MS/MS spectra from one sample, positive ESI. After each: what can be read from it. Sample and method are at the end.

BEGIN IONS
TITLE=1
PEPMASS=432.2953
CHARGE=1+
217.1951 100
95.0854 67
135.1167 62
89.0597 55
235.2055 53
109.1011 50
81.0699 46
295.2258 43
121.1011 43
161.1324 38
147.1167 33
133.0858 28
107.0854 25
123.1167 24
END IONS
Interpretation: Ion C22H42NO7+, likely [M+NH4]+ of C22H38O7; structure open. RT = 6.1 min.
Peak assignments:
- m/z 81.0699 C6H9+
- m/z 89.0597 C4H9O2+
- m/z 95.0854 C7H11+
- m/z 107.0854 C8H11+
- m/z 109.1011 C8H13+
- m/z 121.1011 C9H13+
- m/z 123.1167 C9H15+
- m/z 135.1167 C10H15+
- m/z 147.1167 C11H15+
- m/z 161.1324 C12H17+
- m/z 217.1951 C16H25+
- m/z 235.2055 C16H27O+
- m/z 295.2258 C18H31O3+

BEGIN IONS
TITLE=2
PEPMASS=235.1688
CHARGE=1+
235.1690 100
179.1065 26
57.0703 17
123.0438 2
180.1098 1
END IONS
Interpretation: [M+H]+ of C15H22O2, probably 3,5-Ditert-butyl-4-hydroxybenzaldehyde, CC(C)(C)c1cc(C=O)cc(C(C)(C)C)c1O. RT = 6.2 min.
Possible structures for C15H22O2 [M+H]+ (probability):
- 3,5-Ditert-butyl-4-hydroxybenzaldehyde, CC(C)(C)c1cc(C=O)cc(C(C)(C)C)c1O: 0.88
- 3,5-Di-tert-butylsalicylaldehyde, CC(C)(C)c1cc(C=O)c(O)c(C(C)(C)C)c1: 0.06
- other: 0.06
Peak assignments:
- m/z 57.0703 C4H9+ from *C(C)(C)C
- m/z 123.0438 C7H7O2+
- m/z 179.1065 C11H15O2+ from *c1cc(C=O)cc(C(C)(C)C)c1O
- m/z 235.1690 C15H23O2+ (precursor)

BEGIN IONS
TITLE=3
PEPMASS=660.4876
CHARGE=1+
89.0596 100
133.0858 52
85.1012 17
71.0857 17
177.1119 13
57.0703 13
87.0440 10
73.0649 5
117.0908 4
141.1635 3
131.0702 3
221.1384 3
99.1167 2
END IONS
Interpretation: Tentatively CCCCCCCCCCOCCOCCOCCOCCOCCOCCOCCOCCOCCOCCOCCO or a related isomer (C32H66O12, [M+NH4]+). Likely class: Organooxygen compounds. RT = 6.2 min.
Possible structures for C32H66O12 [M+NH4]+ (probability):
- CCCCCCCCCCOCCOCCOCCOCCOCCOCCOCCOCCOCCOCCOCCO: 0.61
- other: 0.39
Peak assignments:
- m/z 57.0703 C4H9+
- m/z 71.0857 C5H11+
- m/z 73.0649 C4H9O+
- m/z 85.1012 C6H13+
- m/z 87.0440 C4H7O2+
- m/z 89.0596 C4H9O2+
- m/z 117.0908 C6H13O2+
- m/z 177.1119 C8H17O4+

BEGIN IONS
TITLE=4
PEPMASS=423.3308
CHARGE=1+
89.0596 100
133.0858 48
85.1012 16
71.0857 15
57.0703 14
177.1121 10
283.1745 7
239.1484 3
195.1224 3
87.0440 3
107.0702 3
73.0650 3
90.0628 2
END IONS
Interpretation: Tentatively CCCCCCCCCCOCCOCCOCCOCCOCCOCCO or a related isomer (C22H46O7, [M+H]+). Likely class: Organooxygen compounds. RT = 6.2 min.
Possible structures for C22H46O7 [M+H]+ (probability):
- CCCCCCCCCCOCCOCCOCCOCCOCCOCCO: 0.60
- other: 0.40
Peak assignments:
- m/z 57.0703 C4H9+
- m/z 71.0857 C5H11+
- m/z 85.1012 C6H13+
- m/z 89.0596 C4H9O2+
- m/z 177.1121 C8H17O4+
- m/z 283.1745 C12H27O7+

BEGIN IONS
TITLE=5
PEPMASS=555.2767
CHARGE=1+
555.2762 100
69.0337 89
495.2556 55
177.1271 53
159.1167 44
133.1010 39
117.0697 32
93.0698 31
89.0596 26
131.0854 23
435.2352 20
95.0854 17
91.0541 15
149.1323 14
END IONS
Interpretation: Ion formula probably C26H44NaO11+. This ion alone may not settle the call. RT = 6.1 min.
Peak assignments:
- m/z 69.0337 C4H5O+
- m/z 89.0596 C4H9O2+
- m/z 91.0541 C7H7+
- m/z 93.0698 C7H9+
- m/z 95.0854 C7H11+
- m/z 117.0697 C9H9+
- m/z 131.0854 C10H11+
- m/z 149.1323 C11H17+
- m/z 159.1167 C12H15+
- m/z 177.1271 C12H17O+
- m/z 495.2556 C24H40NaO9+ (C2H4O2 lost)
- m/z 555.2762 C26H44NaO11+ (precursor)

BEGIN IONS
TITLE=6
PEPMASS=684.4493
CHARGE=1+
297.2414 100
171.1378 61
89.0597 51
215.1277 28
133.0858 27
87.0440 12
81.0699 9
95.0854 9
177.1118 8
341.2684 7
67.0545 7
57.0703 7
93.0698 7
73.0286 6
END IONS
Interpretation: Ion formula probably C31H67NNaO13+. This ion alone may not settle the call. RT = 6.3 min.
Peak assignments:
- m/z 57.0703 C4H9+
- m/z 67.0545 C5H7+
- m/z 73.0286 C3H5O2+
- m/z 81.0699 C6H9+
- m/z 87.0440 C4H7O2+
- m/z 89.0597 C4H9O2+
- m/z 93.0698 C7H9+
- m/z 95.0854 C7H11+
- m/z 171.1378 C10H19O2+
- m/z 177.1118 C8H17O4+
- m/z 215.1277 C11H19O4+
- m/z 297.2414 C18H33O3+
- m/z 341.2684 C20H37O4+

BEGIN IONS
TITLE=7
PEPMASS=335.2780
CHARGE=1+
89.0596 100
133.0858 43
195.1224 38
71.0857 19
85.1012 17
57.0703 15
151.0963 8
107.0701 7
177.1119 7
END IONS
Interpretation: Tentatively 2-[2-[2-(2-decoxyethoxy)ethoxy]ethoxy]ethanol, CCCCCCCCCCOCCOCCOCCOCCO or a related isomer (C18H38O5, [M+H]+). Likely class: Organooxygen compounds. RT = 6.2 min.
Possible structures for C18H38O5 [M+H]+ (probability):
- 2-[2-[2-(2-decoxyethoxy)ethoxy]ethoxy]ethanol, CCCCCCCCCCOCCOCCOCCOCCO: 0.70
- other: 0.30
Peak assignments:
- m/z 57.0703 C4H9+
- m/z 71.0857 C5H11+
- m/z 85.1012 C6H13+
- m/z 107.0701 C4H11O3+
- m/z 151.0963 C6H15O4+
- m/z 195.1224 C8H19O5+

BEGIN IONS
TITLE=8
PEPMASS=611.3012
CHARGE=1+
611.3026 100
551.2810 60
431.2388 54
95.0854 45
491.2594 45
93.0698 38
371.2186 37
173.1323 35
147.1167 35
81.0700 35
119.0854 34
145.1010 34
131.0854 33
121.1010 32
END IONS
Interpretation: Losses from the precursor: C2H4O2 to 551.2810, C6H12O6 to 431.2388. Low-mass fragments fit 173.1323 C13H17+, 147.1167 C11H15+, 145.1010 C11H13+, 131.0854 C10H11+, 121.1010 C9H13+, 119.0854 C9H11+, 95.0854 C7H11+, 93.0698 C7H9+, 81.0700 C6H9+. Ranked ion formulas (unconfirmed): C26H47N2O14+ (score 0.22, explains 100%). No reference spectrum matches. RT = 6.2 min

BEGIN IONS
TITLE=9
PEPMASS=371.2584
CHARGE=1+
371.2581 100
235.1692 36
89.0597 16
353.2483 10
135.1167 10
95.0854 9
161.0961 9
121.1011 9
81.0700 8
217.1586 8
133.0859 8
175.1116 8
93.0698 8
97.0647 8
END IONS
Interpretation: [M+H]+ of C24H34O3, probably 3-oxochola-4,6-dien-24-oate, CC(CCC(=O)O)C1CCC2C3C=CC4=CC(=O)CCC4(C)C3CCC12C. Likely class: Steroids and steroid derivatives. RT = 6.3 min.
Possible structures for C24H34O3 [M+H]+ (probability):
- 3-oxochola-4,6-dien-24-oate, CC(CCC(=O)O)C1CCC2C3C=CC4=CC(=O)CCC4(C)C3CCC12C: 0.85
- C=CCC1CC2=CC(=O)CCC2(C)C2CCC3(C)C(CC(=O)O)CCC3C12: 0.03
- other: 0.12
Peak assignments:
- m/z 81.0700 C6H9+
- m/z 93.0698 C7H9+
- m/z 95.0854 C7H11+
- m/z 97.0647 C6H9O+
- m/z 121.1011 C9H13+
- m/z 135.1167 C10H15+
- m/z 161.0961 C11H13O+
- m/z 175.1116 C12H15O+
- m/z 217.1586 C15H21O+
- m/z 235.1692 C15H23O2+
- m/z 353.2483 C24H33O2+ (H2O lost)
- m/z 371.2581 C24H35O3+ (precursor)

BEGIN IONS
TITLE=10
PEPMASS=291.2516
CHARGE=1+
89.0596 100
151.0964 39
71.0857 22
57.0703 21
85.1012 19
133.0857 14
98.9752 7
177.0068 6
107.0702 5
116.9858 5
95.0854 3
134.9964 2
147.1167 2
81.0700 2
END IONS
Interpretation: Tentatively 2-[2-(2-decoxyethoxy)ethoxy]ethanol, CCCCCCCCCCOCCOCCOCCO or a related isomer (C16H34O4, [M+H]+). Likely class: Organooxygen compounds. RT = 6.2 min.
Possible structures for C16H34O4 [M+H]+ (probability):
- 2-[2-(2-decoxyethoxy)ethoxy]ethanol, CCCCCCCCCCOCCOCCOCCO: 0.70
- 2-[2-(2-decan-2-yloxyethoxy)ethoxy]ethanol, CCCCCCCCC(C)OCCOCCOCCO: 0.07
- other: 0.23
Peak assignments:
- m/z 57.0703 C4H9+
- m/z 71.0857 C5H11+
- m/z 85.1012 C6H13+
- m/z 107.0702 C4H11O3+
- m/z 151.0964 C6H15O4+

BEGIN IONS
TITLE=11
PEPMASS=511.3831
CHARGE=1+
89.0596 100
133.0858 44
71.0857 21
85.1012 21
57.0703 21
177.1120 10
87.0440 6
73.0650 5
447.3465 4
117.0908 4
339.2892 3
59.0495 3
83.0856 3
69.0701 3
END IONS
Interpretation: Tentatively CCCCCCCCCCOCCOCCOCCOCCOCCOCCOCCOCCO or a related isomer (C26H54O9, [M+H]+). Likely class: Organooxygen compounds. RT = 6.2 min.
Possible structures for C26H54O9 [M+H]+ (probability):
- CCCCCCCCCCOCCOCCOCCOCCOCCOCCOCCOCCO: 0.62
- other: 0.38
Peak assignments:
- m/z 57.0703 C4H9+
- m/z 71.0857 C5H11+
- m/z 73.0650 C4H9O+
- m/z 85.1012 C6H13+
- m/z 87.0440 C4H7O2+
- m/z 89.0596 C4H9O2+
- m/z 117.0908 C6H13O2+
- m/z 177.1120 C8H17O4+

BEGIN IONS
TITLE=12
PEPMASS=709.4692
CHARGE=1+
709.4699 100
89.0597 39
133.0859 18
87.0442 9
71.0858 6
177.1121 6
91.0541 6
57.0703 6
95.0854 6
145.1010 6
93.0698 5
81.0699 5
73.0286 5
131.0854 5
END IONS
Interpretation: Ion C34H70NaO13+, likely [M+Na]+ of C34H70O13; structure open. Likely class: Organooxygen compounds. This ion alone may not settle the call. RT = 6.2 min.
Peak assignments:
- m/z 57.0703 C4H9+
- m/z 71.0858 C5H11+
- m/z 73.0286 C3H5O2+
- m/z 81.0699 C6H9+
- m/z 87.0442 C4H7O2+
- m/z 89.0597 C4H9O2+
- m/z 91.0541 C7H7+
- m/z 93.0698 C7H9+
- m/z 95.0854 C7H11+
- m/z 131.0854 C10H11+
- m/z 145.1010 C11H13+
- m/z 177.1121 C8H17O4+
- m/z 709.4699 C34H70NaO13+ (precursor)

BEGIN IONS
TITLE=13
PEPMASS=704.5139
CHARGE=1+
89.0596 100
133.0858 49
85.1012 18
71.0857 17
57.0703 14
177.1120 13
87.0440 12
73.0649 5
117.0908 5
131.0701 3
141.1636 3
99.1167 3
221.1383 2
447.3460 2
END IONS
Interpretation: Tentatively CCCCCCCCCCOCCOCCOCCOCCOCCOCCOCCOCCOCCOCCOCCOCCO or a related isomer (C34H70O13, [M+NH4]+). Likely class: Organooxygen compounds. RT = 6.2 min.
Possible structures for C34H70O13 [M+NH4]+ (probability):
- CCCCCCCCCCOCCOCCOCCOCCOCCOCCOCCOCCOCCOCCOCCOCCO: 0.58
- other: 0.42
Peak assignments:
- m/z 57.0703 C4H9+
- m/z 71.0857 C5H11+
- m/z 73.0649 C4H9O+
- m/z 85.1012 C6H13+
- m/z 87.0440 C4H7O2+
- m/z 89.0596 C4H9O2+
- m/z 117.0908 C6H13O2+
- m/z 177.1120 C8H17O4+

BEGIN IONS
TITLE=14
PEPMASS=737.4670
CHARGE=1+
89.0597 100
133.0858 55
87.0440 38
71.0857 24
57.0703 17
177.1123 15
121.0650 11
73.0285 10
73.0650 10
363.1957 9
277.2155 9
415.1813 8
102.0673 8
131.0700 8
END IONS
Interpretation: Ion C35H70NaO14+, likely [M+Na]+ of C35H70O14; structure open. Likely class: Fatty Acyls. This ion alone may not settle the call. RT = 6.3 min.
Peak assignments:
- m/z 57.0703 C4H9+
- m/z 71.0857 C5H11+
- m/z 73.0285 C3H5O2+
- m/z 73.0650 C4H9O+
- m/z 87.0440 C4H7O2+
- m/z 89.0597 C4H9O2+
- m/z 121.0650 C8H9O+
- m/z 131.0700 C6H11O3+
- m/z 177.1123 C8H17O4+
- m/z 277.2155 C18H29O2+
- m/z 363.1957 C24H27O3+
- m/z 415.1813 C16H31O12+

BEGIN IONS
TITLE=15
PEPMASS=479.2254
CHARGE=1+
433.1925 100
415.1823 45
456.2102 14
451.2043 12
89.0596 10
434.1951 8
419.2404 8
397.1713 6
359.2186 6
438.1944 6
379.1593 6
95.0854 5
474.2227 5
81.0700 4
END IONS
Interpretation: Low-mass fragments fit 95.0854 C7H11+, 89.0596 C4H9O2+. No formula scored well. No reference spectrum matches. RT = 6.1 min

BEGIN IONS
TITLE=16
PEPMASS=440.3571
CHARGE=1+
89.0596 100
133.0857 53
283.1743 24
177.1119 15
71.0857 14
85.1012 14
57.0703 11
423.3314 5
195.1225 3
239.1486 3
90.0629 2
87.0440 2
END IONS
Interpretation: Tentatively CCCCCCCCCCOCCOCCOCCOCCOCCOCCO or a related isomer (C22H46O7, [M+NH4]+). Likely class: Organooxygen compounds. RT = 6.2 min.
Possible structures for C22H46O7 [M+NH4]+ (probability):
- CCCCCCCCCCOCCOCCOCCOCCOCCOCCO: 0.63
- CC(C)CCCCCCCOCCOCCOCCOCCOCCOCCO: 0.06
- other: 0.31
Peak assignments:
- m/z 57.0703 C4H9+
- m/z 71.0857 C5H11+
- m/z 85.1012 C6H13+
- m/z 89.0596 C4H9O2+
- m/z 177.1119 C8H17O4+
- m/z 283.1743 C12H27O7+
- m/z 423.3314 C22H47O7+ (NH3 lost)

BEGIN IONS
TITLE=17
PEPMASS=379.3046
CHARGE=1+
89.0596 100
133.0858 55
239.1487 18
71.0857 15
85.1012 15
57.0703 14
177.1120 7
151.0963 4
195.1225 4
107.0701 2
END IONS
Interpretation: Tentatively 2-[2-[2-[2-(2-decoxyethoxy)ethoxy]ethoxy]ethoxy]ethanol, CCCCCCCCCCOCCOCCOCCOCCOCCO or a related isomer (C20H42O6, [M+H]+). Likely class: Organooxygen compounds. RT = 6.2 min.
Possible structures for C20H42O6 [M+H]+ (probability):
- 2-[2-[2-[2-(2-decoxyethoxy)ethoxy]ethoxy]ethoxy]ethanol, CCCCCCCCCCOCCOCCOCCOCCOCCO: 0.63
- CCCCCCC(C)CCOCCOCCOCCOCCOCCO: 0.03
- other: 0.34
Peak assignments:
- m/z 57.0703 C4H9+
- m/z 71.0857 C5H11+
- m/z 85.1012 C6H13+
- m/z 89.0596 C4H9O2+
- m/z 151.0963 C6H15O4+
- m/z 177.1120 C8H17O4+
- m/z 195.1225 C8H19O5+
- m/z 239.1487 C10H23O6+

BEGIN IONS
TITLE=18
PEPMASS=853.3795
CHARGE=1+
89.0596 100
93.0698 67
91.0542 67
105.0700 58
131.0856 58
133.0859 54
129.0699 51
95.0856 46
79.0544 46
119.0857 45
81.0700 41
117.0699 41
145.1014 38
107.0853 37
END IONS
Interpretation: Low-mass fragments fit 145.1014 C11H13+, 131.0856 C10H11+, 129.0699 C10H9+, 119.0857 C9H11+, 117.0699 C9H9+, 107.0853 C8H11+, 105.0700 C8H9+, 95.0856 C7H11+, 93.0698 C7H9+, 91.0542 C7H7+, 89.0596 C4H9O2+, 81.0700 C6H9+, 79.0544 C6H7+. Often a marker: 91.0542 (benzyl or tropylium), 89.0596 (polyethylene glycol unit); isomers are possible. No formula scored well. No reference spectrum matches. RT = 6.2 min

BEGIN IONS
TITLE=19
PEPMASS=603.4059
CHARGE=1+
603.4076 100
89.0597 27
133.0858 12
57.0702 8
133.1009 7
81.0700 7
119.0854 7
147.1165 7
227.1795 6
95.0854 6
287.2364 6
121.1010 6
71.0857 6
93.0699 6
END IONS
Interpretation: Low-mass fragments fit 147.1165 C11H15+, 121.1010 C9H13+, 119.0854 C9H11+, 95.0854 C7H11+, 93.0699 C7H9+, 89.0597 C4H9O2+, 81.0700 C6H9+, 71.0857 C5H11+, 57.0702 C4H9+. Often a marker: 89.0597 (polyethylene glycol unit); isomers are possible. No formula scored well. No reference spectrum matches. RT = 6.2 min

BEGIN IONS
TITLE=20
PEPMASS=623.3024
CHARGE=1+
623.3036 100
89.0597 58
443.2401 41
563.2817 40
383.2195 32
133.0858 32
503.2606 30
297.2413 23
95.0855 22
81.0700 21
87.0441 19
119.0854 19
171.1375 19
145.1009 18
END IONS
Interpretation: Losses from the precursor: C2H4O2 to 563.2817, C6H12O6 to 443.2401. Low-mass fragments fit 145.1009 C11H13+, 119.0854 C9H11+, 95.0855 C7H11+, 89.0597 C4H9O2+, 87.0441 C4H7O2+, 81.0700 C6H9+. Often a marker: 89.0597 (polyethylene glycol unit); isomers are possible. Ranked ion formulas (unconfirmed): C30H48NaO12+ (score 0.21, explains 100%). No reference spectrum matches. RT = 6.2 min

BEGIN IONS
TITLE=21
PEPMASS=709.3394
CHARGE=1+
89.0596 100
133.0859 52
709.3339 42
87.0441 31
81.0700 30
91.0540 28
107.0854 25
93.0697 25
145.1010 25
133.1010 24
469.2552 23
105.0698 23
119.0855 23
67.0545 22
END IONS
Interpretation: Low-mass fragments fit 145.1010 C11H13+, 119.0855 C9H11+, 107.0854 C8H11+, 105.0698 C8H9+, 93.0697 C7H9+, 91.0540 C7H7+, 89.0596 C4H9O2+, 87.0441 C4H7O2+, 81.0700 C6H9+, 67.0545 C5H7+. Often a marker: 91.0540 (benzyl or tropylium), 89.0596 (polyethylene glycol unit); isomers are possible. Ranked ion formulas (unconfirmed): C29H58O17P+ (score 0.22, explains 100%); C36H53O14+ (score 0.17, explains 95%). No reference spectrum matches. RT = 6.3 min

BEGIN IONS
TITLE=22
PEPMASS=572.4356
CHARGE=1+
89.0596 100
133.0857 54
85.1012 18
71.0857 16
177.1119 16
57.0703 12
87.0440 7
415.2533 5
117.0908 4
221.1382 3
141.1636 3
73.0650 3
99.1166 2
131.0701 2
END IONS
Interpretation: Tentatively CCCCCCCCCCOCCOCCOCCOCCOCCOCCOCCOCCOCCO or a related isomer (C28H58O10, [M+NH4]+). Likely class: Organooxygen compounds. RT = 6.2 min.
Possible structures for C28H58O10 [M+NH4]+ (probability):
- CCCCCCCCCCOCCOCCOCCOCCOCCOCCOCCOCCOCCO: 0.54
- CC(C)CCCCCCCOCCOCCOCCOCCOCCOCCOCCOCCOCCO: 0.04
- other: 0.42
Peak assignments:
- m/z 57.0703 C4H9+
- m/z 71.0857 C5H11+
- m/z 85.1012 C6H13+
- m/z 87.0440 C4H7O2+
- m/z 89.0596 C4H9O2+
- m/z 177.1119 C8H17O4+
- m/z 415.2533 C18H39O10+

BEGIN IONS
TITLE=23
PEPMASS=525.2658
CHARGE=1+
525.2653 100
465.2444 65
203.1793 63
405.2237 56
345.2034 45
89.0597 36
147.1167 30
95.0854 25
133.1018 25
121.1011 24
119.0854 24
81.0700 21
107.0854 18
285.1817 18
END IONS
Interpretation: Losses from the precursor: C2H4O2 to 465.2444, C6H12O6 to 345.2034. Low-mass fragments fit 147.1167 C11H15+, 121.1011 C9H13+, 119.0854 C9H11+, 107.0854 C8H11+, 95.0854 C7H11+, 89.0597 C4H9O2+, 81.0700 C6H9+. Often a marker: 89.0597 (polyethylene glycol unit); isomers are possible. Ranked ion formulas (unconfirmed): C22H41N2O12+ (score 0.29, explains 100%). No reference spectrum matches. RT = 6.1 min

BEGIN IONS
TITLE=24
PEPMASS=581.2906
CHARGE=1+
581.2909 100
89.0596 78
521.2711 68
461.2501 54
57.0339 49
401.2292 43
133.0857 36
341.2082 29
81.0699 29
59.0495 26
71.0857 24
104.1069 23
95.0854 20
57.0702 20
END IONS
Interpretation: Losses from the precursor: C2H4O2 to 521.2711, C6H12O6 to 401.2292. Low-mass fragments fit 104.1069 C5H14NO+, 95.0854 C7H11+, 89.0596 C4H9O2+, 81.0699 C6H9+, 71.0857 C5H11+, 59.0495 C3H7O+, 57.0702 C4H9+, 57.0339 C3H5O+. Often a marker: 104.1069 (choline), 89.0596 (polyethylene glycol unit); isomers are possible. Ranked ion formulas (unconfirmed): C25H45N2O13+ (score 0.30, explains 100%). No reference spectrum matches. RT = 6.2 min

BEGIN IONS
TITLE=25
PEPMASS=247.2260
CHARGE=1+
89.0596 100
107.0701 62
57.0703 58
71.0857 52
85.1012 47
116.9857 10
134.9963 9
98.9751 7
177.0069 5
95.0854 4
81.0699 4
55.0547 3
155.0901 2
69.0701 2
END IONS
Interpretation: Tentatively 2-(2-decoxyethoxy)ethanol, CCCCCCCCCCOCCOCCO or a related isomer (C14H30O3, [M+H]+). Likely class: Organooxygen compounds. RT = 6.2 min.
Possible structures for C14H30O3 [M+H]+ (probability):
- 2-(2-decoxyethoxy)ethanol, CCCCCCCCCCOCCOCCO: 0.68
- other: 0.32
Peak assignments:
- m/z 57.0703 C4H9+
- m/z 71.0857 C5H11+
- m/z 85.1012 C6H13+
- m/z 107.0701 C4H11O3+

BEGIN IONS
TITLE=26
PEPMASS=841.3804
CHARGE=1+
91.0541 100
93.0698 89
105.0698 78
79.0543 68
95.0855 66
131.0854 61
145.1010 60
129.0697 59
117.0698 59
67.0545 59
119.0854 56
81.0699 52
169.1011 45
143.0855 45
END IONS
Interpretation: Low-mass fragments fit 169.1011 C13H13+, 145.1010 C11H13+, 143.0855 C11H11+, 131.0854 C10H11+, 129.0697 C10H9+, 119.0854 C9H11+, 117.0698 C9H9+, 105.0698 C8H9+, 95.0855 C7H11+, 93.0698 C7H9+, 91.0541 C7H7+, 81.0699 C6H9+, 79.0543 C6H7+, 67.0545 C5H7+. Often a marker: 91.0541 (benzyl or tropylium); isomers are possible. No formula scored well. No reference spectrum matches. RT = 6.3 min

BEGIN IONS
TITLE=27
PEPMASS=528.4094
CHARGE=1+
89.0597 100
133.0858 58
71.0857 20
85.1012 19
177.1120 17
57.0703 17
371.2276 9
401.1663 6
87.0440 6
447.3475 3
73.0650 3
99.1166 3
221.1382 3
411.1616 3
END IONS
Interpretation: Likely CCCCCCCCCCOCCOCCOCCOCCOCCOCCOCCOCCO or a close isomer (C26H54O9, [M+NH4]+). Likely class: Organooxygen compounds. RT = 6.1 min.
Possible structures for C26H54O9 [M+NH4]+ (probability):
- CCCCCCCCCCOCCOCCOCCOCCOCCOCCOCCOCCO: 0.70
- other: 0.30
Peak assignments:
- m/z 57.0703 C4H9+
- m/z 71.0857 C5H11+
- m/z 85.1012 C6H13+
- m/z 87.0440 C4H7O2+
- m/z 89.0597 C4H9O2+
- m/z 177.1120 C8H17O4+
- m/z 371.2276 C16H35O9+

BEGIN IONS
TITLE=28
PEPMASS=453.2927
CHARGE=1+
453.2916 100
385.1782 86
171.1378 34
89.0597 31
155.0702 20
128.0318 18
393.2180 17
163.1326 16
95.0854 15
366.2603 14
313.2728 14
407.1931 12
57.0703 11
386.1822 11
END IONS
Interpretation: Ion C22H42N2NaO6+, likely [M+Na]+ of C22H42N2O6; structure open. Likely class: Carboxylic acids and derivatives. This scan alone may not settle the call. RT = 6.3 min.
Peak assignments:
- m/z 57.0703 C4H9+
- m/z 95.0854 C7H11+
- m/z 128.0318 C3H7NNaO3+
- m/z 155.0702 C8H11O3+
- m/z 163.1326 C8H19O3+
- m/z 171.1378 C10H19O2+
- m/z 313.2728 C19H37O3+
- m/z 366.2603 C19H37NNaO4+ (C3H5NO2 lost)
- m/z 453.2916 C22H42N2NaO6+ (precursor)

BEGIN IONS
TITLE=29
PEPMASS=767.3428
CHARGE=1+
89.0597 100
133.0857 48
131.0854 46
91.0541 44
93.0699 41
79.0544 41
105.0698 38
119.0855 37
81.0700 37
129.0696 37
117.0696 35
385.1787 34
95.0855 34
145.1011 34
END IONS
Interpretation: Low-mass fragments fit 145.1011 C11H13+, 131.0854 C10H11+, 129.0696 C10H9+, 119.0855 C9H11+, 117.0696 C9H9+, 105.0698 C8H9+, 95.0855 C7H11+, 93.0699 C7H9+, 91.0541 C7H7+, 89.0597 C4H9O2+, 81.0700 C6H9+, 79.0544 C6H7+. Often a marker: 91.0541 (benzyl or tropylium), 89.0597 (polyethylene glycol unit); isomers are possible. No formula scored well. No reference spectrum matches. RT = 6.2 min

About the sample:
Organism or sample type: Homo sapiens
MS platform: Q Exactive
Study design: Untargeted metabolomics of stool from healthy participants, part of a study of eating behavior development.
Clinical group: healthy
Method: C18 RP-UHPLC, Q Exactive, positive mode
Material: stool
Extract: ethanol-water (9:1)
Project: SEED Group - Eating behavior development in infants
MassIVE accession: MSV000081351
